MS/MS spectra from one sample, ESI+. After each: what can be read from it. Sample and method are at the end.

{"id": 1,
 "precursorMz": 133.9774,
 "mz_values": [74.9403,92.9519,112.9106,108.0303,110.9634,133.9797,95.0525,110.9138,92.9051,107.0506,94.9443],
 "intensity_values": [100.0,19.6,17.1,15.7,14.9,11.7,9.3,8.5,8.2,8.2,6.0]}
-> Reads as inorganic or metal-containing ion. A better scan would help confirm this. Elutes at 533 s.

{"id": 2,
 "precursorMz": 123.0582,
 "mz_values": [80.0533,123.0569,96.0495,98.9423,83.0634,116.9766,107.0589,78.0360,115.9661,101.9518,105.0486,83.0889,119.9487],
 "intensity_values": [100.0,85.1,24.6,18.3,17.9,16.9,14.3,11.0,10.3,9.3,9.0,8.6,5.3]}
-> Neutral losses: HNCO to 80.0533, CH3NO to 78.0360. Elutes at 535 s.

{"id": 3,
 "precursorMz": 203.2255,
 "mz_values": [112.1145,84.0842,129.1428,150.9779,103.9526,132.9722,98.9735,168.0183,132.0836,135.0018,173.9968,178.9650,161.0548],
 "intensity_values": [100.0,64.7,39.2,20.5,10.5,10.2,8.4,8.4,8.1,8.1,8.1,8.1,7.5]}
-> Best ion formula, uncertain: C10H27N4+. A better scan would help confirm this. Some main peaks are unassigned, so the spectrum may be mixed. Elutes at 547 s.

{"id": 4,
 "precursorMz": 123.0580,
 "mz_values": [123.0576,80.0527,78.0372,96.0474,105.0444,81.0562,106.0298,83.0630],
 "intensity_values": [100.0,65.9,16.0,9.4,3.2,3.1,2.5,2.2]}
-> Neutral losses: HCN to 96.0474, HNCO to 80.0527, CH3NO to 78.0372. Elutes at 631 s.

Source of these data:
Organism or sample type: Mus musculus
Acquired on: maXis
Health: uninfected control
Material: heart tissue
Data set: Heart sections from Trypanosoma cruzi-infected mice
